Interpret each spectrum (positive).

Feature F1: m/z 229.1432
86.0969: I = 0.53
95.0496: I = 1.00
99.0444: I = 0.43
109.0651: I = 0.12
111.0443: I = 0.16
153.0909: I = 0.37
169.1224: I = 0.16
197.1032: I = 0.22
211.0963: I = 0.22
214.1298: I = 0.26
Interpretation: Mass differences fit C2H4O2 to 169.1224. By mass alone: 169.1224 C10H17O2+, 111.0443 C6H7O2+, 109.0651 C7H9O+, 99.0444 C5H7O2+, 95.0496 C6H7O+, 86.0969 C5H12N+. Eluted at 2.1 min.

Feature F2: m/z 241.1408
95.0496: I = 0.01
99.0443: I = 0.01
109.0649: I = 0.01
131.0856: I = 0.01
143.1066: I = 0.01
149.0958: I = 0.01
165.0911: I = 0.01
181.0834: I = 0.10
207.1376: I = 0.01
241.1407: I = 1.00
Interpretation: Ion formula probably C11H22NaO4+. This scan alone may not settle the call. (p = 0.80). Eluted at 2.1 min.
Fragment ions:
241.1407 = C11H22NaO4+ precursor
181.0834 = C8H14NaO3+ (C3H8O lost)
149.0958 = C10H13O+ (CH9NaO3 lost)
143.1066 = C8H15O2+ (C3H7NaO2 lost)
131.0856 = C10H11+ (CH11NaO4 lost)
109.0649 = C7H9O+ (C4H13NaO3 lost)
99.0443 = C5H7O2+ (C6H15NaO2 lost)
95.0496 = C6H7O+ (C5H15NaO3 lost)

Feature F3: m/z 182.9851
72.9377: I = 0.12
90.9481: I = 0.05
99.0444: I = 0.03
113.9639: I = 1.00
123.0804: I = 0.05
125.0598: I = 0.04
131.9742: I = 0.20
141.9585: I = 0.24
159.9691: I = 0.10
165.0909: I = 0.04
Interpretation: Likely inorganic or metal-containing ion. (p = 0.80). Eluted at 2.0 min.

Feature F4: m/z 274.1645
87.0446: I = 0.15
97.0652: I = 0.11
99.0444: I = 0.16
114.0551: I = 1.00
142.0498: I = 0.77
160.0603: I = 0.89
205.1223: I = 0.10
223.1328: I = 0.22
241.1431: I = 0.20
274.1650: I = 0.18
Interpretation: Ion C13H24NO5+, likely [M+H]+ of C13H23NO5; structure open. Likely class: Carboxylic acids and derivatives. (p = 0.84). Eluted at 2.5 min.
Fragment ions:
274.1650 = C13H24NO5+ precursor
160.0603 = C6H10NO4+ (C7H14O lost)
142.0498 = C6H8NO3+ (C7H16O2 lost)
114.0551 = C5H8NO2+ (C8H16O3 lost)
99.0444 = C5H7O2+ (C8H17NO3 lost)
97.0652 = C6H9O+ (C7H15NO4 lost)
87.0446 = C4H7O2+ (C9H17NO3 lost)

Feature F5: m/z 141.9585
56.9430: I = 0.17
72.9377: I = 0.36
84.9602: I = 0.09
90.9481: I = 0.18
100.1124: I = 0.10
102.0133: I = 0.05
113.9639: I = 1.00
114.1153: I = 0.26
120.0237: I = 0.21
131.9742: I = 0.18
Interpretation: Likely inorganic or metal-containing ion. (p = 0.80). Eluted at 2.1 min.

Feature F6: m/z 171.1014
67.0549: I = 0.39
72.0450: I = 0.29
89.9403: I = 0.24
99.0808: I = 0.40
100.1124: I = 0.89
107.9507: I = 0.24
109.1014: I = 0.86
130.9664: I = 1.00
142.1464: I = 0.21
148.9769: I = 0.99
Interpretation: Ion C9H15O3+, likely [M+H]+ of C9H14O3; structure open. Much of the strong signal is not assigned to this ion. Eluted at 2.1 min.

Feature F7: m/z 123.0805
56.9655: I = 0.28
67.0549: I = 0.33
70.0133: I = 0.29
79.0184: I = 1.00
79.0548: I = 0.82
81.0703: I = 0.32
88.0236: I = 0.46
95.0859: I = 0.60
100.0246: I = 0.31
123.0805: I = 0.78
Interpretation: Ion C8H11O+, likely [M+H]+ of C8H10O; structure open. (p = 0.86). Eluted at 2.4 min.
Fragment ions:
123.0805 = C8H11O+ precursor
95.0859 = C7H11+ (CO lost)
81.0703 = C6H9+ (C2H2O lost)
79.0548 = C6H7+ (C2H4O lost)
79.0184 = C5H3O+ (C3H8 lost)
67.0549 = C5H7+ (C3H4O lost)

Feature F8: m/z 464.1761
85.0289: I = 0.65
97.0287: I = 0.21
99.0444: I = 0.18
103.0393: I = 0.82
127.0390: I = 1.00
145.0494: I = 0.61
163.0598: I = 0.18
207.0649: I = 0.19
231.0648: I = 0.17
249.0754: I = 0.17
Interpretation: [M+NH4]+ of C19H26O12; a weak lead is COc1cc(OC2OC(COC(=O)CC(C)(O)CC(=O)O)C(O)C(O)C2O)ccc1O or something close to it. (p = 0.51). Eluted at 2.2 min.
Fragment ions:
249.0754 = C13H13O5+
231.0648 = C13H11O4+
207.0649 = C11H11O4+
163.0598 = C6H11O5+
145.0494 = C6H9O4+
127.0390 = C6H7O3+
103.0393 = C4H7O3+
99.0444 = C5H7O2+
97.0287 = C5H5O2+
85.0289 = C4H5O2+
Chance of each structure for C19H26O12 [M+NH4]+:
COc1cc(OC2OC(COC(=O)CC(C)(O)CC(=O)O)C(O)C(O)C2O)ccc1O, p=0.28
none of these, p=0.72

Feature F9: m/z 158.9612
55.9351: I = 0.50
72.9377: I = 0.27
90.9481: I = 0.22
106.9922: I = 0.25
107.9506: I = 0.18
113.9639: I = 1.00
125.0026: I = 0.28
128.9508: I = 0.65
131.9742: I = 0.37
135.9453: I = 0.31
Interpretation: Likely inorganic or metal-containing ion. (p = 0.80). Eluted at 2.0 min.

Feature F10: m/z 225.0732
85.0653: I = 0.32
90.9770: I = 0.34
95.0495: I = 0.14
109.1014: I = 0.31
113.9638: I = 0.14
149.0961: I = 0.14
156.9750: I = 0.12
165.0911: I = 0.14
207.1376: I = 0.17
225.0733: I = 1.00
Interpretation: Ion formula probably C9H14NaO5+. This scan alone may not settle the call. Eluted at 2.0 min.

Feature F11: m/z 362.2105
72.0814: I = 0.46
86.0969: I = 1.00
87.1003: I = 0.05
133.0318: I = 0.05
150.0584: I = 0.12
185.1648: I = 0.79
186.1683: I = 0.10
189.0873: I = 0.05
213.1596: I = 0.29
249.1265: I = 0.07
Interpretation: Ion C16H32N3O4S+, likely [M+H]+ of C16H31N3O4S; structure open. Likely class: Polypeptides. (p = 0.97). Eluted at 2.4 min.
Fragment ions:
249.1265 = C10H21N2O3S+ (C6H11NO lost)
213.1596 = C11H21N2O2+ (C5H11NO2S lost)
189.0873 = C7H13N2O4+ (C9H19NS lost)
185.1648 = C10H21N2O+ (C6H11NO3S lost)
150.0584 = C5H12NO2S+
133.0318 = C5H9O2S+
86.0969 = C5H12N+
72.0814 = C4H10N+
Chance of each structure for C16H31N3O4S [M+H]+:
Ile-Val-Met, CCC(C)C(N)C(=O)NC(C(=O)NC(CCSC)C(=O)O)C(C)C, p=0.19
Leu-Val-Met, CSCCC(NC(=O)C(NC(=O)C(N)CC(C)C)C(C)C)C(=O)O, p=0.05
Val-Ile-Met, CCC(C)C(NC(=O)C(N)C(C)C)C(=O)NC(CCSC)C(=O)O, p=0.04
none of these, p=0.72

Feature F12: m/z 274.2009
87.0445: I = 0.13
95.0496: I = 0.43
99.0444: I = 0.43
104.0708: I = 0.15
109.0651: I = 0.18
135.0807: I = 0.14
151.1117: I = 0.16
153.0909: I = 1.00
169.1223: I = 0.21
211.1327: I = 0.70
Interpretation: Ion formula probably C14H28NO4+. (p = 0.72). Eluted at 2.3 min.
Fragment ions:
211.1327 = C12H19O3+ (C2H9NO lost)
169.1223 = C10H17O2+ (C4H11NO2 lost)
135.0807 = C9H11O+ (C5H17NO3 lost)
109.0651 = C7H9O+ (C7H19NO3 lost)
99.0444 = C5H7O2+ (C9H21NO2 lost)
95.0496 = C6H7O+ (C8H21NO3 lost)
87.0445 = C4H7O2+ (C10H21NO2 lost)

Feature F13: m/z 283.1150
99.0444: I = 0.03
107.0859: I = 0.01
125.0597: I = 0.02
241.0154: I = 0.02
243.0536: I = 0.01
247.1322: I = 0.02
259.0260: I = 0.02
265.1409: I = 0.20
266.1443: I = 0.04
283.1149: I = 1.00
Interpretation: Ion formula probably C12H20NaO6+. Another ion of the same compound would help confirm this. Eluted at 2.4 min.

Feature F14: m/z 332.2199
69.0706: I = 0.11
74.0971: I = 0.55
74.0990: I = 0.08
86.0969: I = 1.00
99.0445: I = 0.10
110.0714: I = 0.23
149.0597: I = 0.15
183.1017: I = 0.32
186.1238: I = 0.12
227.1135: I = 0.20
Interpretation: By mass alone: 110.0714 C5H8N3+, 99.0445 C5H7O2+, 86.0969 C5H12N+. Eluted at 2.4 min.

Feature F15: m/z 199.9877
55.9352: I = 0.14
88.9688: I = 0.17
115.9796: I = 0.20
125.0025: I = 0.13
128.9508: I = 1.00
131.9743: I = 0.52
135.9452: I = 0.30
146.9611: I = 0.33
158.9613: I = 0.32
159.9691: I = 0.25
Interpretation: Likely inorganic or metal-containing ion. (p = 0.80). Eluted at 2.4 min.

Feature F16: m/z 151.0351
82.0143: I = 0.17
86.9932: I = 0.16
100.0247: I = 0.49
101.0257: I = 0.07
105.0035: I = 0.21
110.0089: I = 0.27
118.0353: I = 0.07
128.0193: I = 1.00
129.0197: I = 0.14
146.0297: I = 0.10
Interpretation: Likely magnesium adduct ion: MgC5H7N2O2+. (p = 0.79). Eluted at 2.0 min.

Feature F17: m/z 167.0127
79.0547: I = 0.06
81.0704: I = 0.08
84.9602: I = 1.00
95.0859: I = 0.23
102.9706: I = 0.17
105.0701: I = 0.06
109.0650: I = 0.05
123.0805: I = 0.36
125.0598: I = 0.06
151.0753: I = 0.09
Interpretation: Likely calcium adduct ion: CaC5H7N2O2+. This scan alone may not settle the call. (p = 0.74). Eluted at 2.2 min.

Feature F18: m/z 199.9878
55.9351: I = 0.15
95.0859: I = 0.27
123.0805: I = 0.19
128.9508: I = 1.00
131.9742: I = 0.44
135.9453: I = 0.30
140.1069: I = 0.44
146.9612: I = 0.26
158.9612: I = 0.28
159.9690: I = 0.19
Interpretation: Likely inorganic or metal-containing ion. (p = 0.80). Eluted at 2.0 min.

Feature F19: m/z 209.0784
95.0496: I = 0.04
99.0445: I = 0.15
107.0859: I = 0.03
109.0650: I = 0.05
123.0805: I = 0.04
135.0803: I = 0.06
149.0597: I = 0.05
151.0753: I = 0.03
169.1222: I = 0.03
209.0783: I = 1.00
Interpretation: Ion C9H14NaO4+, likely [M+Na]+ of C9H14O4; structure open. This scan alone may not settle the call. (p = 0.70). Eluted at 2.2 min.
Fragment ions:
209.0783 = C9H14NaO4+ precursor
151.0753 = C9H11O2+ (H3NaO2 lost)
149.0597 = C9H9O2+ (H5NaO2 lost)
135.0803 = C9H11O+ (H3NaO3 lost)
123.0805 = C8H11O+ (CH3NaO3 lost)
109.0650 = C7H9O+ (C2H5NaO3 lost)
107.0859 = C8H11+ (CH3NaO4 lost)
99.0445 = C5H7O2+ (C4H7NaO2 lost)
95.0496 = C6H7O+ (C3H7NaO3 lost)

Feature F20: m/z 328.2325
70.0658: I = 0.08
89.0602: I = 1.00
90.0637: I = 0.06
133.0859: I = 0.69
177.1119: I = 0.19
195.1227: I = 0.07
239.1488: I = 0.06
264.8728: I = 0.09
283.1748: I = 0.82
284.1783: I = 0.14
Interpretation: Tentatively CCOCCOCCOCCOCCOCCOCCO (C14H30O7, [M+NH4]+). Likely class: Organooxygen compounds. (p = 0.61). Eluted at 1.9 min.
Fragment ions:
283.1748 = C12H27O7+ (C2H7N lost)
239.1488 = C10H23O6+ (C4H11NO lost)
195.1227 = C8H19O5+ (C6H15NO2 lost)
177.1119 = C8H17O4+ (C6H17NO3 lost)
133.0859 = C6H13O3+ (C8H21NO4 lost)
89.0602 = C4H9O2+
Chance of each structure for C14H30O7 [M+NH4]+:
CCOCCOCCOCCOCCOCCOCCO, p=0.61
none of these, p=0.39

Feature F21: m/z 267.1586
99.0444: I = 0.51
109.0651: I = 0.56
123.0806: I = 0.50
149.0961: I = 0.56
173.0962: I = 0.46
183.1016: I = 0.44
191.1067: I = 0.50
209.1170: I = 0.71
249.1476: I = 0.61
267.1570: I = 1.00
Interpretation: Mass differences fit H2O to 249.1476. By mass alone: 149.0961 C10H13O+, 123.0806 C8H11O+, 109.0651 C7H9O+, 99.0444 C5H7O2+. Eluted at 2.4 min.

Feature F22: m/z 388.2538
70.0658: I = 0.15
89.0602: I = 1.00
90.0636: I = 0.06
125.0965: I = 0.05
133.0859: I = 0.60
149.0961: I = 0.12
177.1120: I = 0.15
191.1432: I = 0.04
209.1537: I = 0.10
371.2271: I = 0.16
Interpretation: [M+NH4]+ of C16H34O9, probably Octaethylene glycol, OCCOCCOCCOCCOCCOCCOCCOCCO. Likely class: Organooxygen compounds. (p = 0.87). Eluted at 2.4 min.
Fragment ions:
371.2271 = C16H35O9+ (NH3 lost)
209.1537 = C13H21O2+ (C3H17NO7 lost)
191.1432 = C13H19O+ (C3H19NO8 lost)
177.1120 = C8H17O4+ (*CCOCCOCCOCCO)
149.0961 = C10H13O+
133.0859 = C6H13O3+ (*CCOCCOCCO)
125.0965 = C8H13O+
89.0602 = C4H9O2+ (*CCOCCO)
Chance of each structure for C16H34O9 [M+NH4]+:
Octaethylene glycol, OCCOCCOCCOCCOCCOCCOCCOCCO, p=0.87
none of these, p=0.13

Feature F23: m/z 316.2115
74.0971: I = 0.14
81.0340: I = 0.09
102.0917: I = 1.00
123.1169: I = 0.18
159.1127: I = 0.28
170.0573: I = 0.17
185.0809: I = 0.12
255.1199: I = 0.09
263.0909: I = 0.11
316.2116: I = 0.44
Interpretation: Ion formula probably C16H30NO5+. (p = 0.57). Eluted at 2.1 min.
Fragment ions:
316.2116 = C16H30NO5+ precursor
185.0809 = C9H13O4+ (C7H17NO lost)
170.0573 = C8H10O4+•
123.1169 = C9H15+ (C7H15NO5 lost)
102.0917 = C5H12NO+
81.0340 = C5H5O+
74.0971 = C4H12N+
Chance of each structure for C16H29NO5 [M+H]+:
COC(=O)CCC(=O)OCCN1C(C)(C)CC(O)CC1(C)C, p=0.14
none of these, p=0.86

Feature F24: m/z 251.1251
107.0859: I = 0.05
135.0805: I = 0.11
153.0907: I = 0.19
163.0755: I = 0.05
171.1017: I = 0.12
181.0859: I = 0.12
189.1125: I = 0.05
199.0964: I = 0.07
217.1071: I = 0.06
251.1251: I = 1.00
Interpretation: By mass alone: 171.1017 C9H15O3+, 107.0859 C8H11+. Eluted at 2.1 min.

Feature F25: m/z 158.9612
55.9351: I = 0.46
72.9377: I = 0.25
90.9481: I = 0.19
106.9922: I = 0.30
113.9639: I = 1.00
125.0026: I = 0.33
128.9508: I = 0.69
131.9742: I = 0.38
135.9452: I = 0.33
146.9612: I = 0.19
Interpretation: Likely inorganic or metal-containing ion. (p = 0.80). Eluted at 2.4 min.

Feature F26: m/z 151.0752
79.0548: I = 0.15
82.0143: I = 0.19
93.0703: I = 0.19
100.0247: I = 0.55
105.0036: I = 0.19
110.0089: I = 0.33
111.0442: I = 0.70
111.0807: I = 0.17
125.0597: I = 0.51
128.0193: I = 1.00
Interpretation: Ion formula probably C9H11O2+. Much of the strong signal is not assigned to this ion. Eluted at 2.5 min.

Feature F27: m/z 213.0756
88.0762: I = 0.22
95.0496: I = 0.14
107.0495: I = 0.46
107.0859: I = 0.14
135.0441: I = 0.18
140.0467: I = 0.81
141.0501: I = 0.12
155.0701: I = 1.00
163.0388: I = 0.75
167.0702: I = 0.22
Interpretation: [M+H]+ of C10H12O5, probably Danielone, COc1cc(C(=O)CO)cc(OC)c1O. Likely class: Organooxygen compounds. (p = 0.73). Eluted at 2.1 min.
Fragment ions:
167.0702 = C9H11O3+ (CH2O2 lost)
163.0388 = C9H7O3+ (CH6O2 lost)
155.0701 = C8H11O3+ (*c1cc(OC)c(O)c(OC)c1)
140.0467 = C7H8O3+•
135.0441 = C8H7O2+ methylenedioxybenzyl or methoxybenzoyl
107.0859 = C8H11+ (C2H2O5 lost)
107.0495 = C7H7O+ (C3H6O4 lost)
95.0496 = C6H7O+ (C4H6O4 lost)
Chance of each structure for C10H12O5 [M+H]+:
Danielone, COc1cc(C(=O)CO)cc(OC)c1O, p=0.73
none of these, p=0.27

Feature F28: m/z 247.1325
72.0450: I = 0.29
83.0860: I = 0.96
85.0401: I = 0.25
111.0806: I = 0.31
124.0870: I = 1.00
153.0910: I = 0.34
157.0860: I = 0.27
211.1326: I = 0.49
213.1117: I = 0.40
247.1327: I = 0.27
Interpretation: The ion is C15H19O3+. (p = 0.99). Eluted at 2.5 min.
Fragment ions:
247.1327 = C15H19O3+ precursor
157.0860 = C8H13O3+ (C7H6 lost)
153.0910 = C9H13O2+ (C6H6O lost)
111.0806 = C7H11O+ (C8H8O2 lost)
83.0860 = C6H11+ (C9H8O3 lost)

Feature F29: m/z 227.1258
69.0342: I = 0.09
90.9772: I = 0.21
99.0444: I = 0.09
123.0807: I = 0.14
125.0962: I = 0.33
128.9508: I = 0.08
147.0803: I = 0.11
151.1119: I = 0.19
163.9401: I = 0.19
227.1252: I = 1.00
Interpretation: No annotation. Eluted at 2.0 min.

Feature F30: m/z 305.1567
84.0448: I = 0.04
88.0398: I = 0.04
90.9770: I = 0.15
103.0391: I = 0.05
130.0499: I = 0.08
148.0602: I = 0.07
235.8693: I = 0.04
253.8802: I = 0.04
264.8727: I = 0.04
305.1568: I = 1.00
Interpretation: By mass alone: 130.0499 C5H8NO3+, 103.0391 C4H7O3+, 88.0398 C3H6NO2+, 84.0448 C4H6NO+. Eluted at 1.9 min.

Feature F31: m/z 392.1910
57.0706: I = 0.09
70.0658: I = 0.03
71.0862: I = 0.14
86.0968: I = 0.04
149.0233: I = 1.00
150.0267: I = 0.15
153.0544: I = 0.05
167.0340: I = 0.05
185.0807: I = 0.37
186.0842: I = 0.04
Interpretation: Ion formula probably C17H30NO9+. (p = 0.60). Eluted at 2.1 min.
Fragment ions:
185.0807 = C9H13O4+
167.0340 = C8H7O4+
153.0544 = C8H9O3+
149.0233 = C8H5O3+
71.0862 = C5H11+
57.0706 = C4H9+

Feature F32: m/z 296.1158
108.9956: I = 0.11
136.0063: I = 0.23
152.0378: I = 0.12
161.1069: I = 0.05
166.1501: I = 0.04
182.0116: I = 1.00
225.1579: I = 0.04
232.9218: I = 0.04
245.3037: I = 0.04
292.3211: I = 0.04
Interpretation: Ion C11H22NO6S+, likely [M+H]+ of C11H21NO6S; structure open. Likely class: Carboxylic acids and derivatives. (p = 0.88). Eluted at 1.9 min.
Fragment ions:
182.0116 = C4H8NO5S+ (C7H14O lost)
152.0378 = C4H10NO3S+ (C7H12O3 lost)
136.0063 = C3H6NO3S+ (C8H16O3 lost)
108.9956 = C2H5O3S+ (C9H17NO3 lost)
Chance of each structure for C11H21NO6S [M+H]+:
CCCCCC(=O)CC(NCCS(=O)(=O)O)C(=O)O (in silico), p=0.19
none of these, p=0.81

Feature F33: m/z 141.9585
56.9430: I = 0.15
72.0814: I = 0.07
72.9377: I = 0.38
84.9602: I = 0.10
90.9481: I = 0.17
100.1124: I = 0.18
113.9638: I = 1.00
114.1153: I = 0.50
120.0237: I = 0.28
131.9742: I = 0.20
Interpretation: Likely inorganic or metal-containing ion. (p = 0.80). Eluted at 2.5 min.

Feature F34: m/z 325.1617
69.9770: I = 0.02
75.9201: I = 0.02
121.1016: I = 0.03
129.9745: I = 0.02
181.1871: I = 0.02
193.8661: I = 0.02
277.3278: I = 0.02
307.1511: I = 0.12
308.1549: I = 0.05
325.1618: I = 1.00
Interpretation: Ion formula probably C15H26NaO6+. Eluted at 2.3 min.

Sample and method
Sample origin: Homo sapiens
MS platform: Q Exactive
Study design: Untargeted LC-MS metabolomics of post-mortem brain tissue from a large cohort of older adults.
Material: brain tissue
Title: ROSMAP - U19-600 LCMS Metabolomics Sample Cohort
Tags: brain
